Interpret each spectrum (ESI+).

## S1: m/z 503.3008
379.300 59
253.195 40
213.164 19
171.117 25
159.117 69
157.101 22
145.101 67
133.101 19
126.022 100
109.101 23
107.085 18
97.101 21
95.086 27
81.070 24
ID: Ion formula probably C29H43O7+. This ion alone may not settle the call. RT = 254 s.
Assigned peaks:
- 379.300 C27H39O+
- 253.195 C19H25+
- 213.164 C16H21+
- 171.117 C13H15+
- 159.117 C12H15+
- 157.101 C12H13+
- 145.101 C11H13+
- 133.101 C10H13+
- 109.101 C8H13+
- 107.085 C8H11+
- 97.101 C7H13+
- 95.086 C7H11+
- 81.070 C6H9+

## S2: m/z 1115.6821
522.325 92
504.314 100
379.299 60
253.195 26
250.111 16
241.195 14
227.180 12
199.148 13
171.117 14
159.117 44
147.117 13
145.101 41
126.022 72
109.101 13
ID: Ion C58H103N2O14S2+, likely [2M+H]+ of C29H51NO7S; structure open. This ion alone may not settle the call. RT = 255 s.
Assigned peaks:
- 504.314 C29H46NO4S+
- 253.195 C19H25+
- 250.111 C10H20NO4S+
- 241.195 C18H25+
- 227.180 C17H23+
- 199.148 C15H19+
- 171.117 C13H15+
- 159.117 C12H15+
- 147.117 C11H15+
- 145.101 C11H13+
- 126.022 C2H8NO3S+
- 109.101 C8H13+

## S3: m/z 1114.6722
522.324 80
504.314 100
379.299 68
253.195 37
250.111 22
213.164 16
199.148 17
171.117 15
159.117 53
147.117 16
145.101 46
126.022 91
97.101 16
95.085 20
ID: Small ions: 171.117 C13H15+, 159.117 C12H15+, 147.117 C11H15+, 145.101 C11H13+, 97.101 C7H13+, 95.085 C7H11+. RT = 255 s

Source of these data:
Source given for the study: environmental samples
Acquired on: Q Exactive
Run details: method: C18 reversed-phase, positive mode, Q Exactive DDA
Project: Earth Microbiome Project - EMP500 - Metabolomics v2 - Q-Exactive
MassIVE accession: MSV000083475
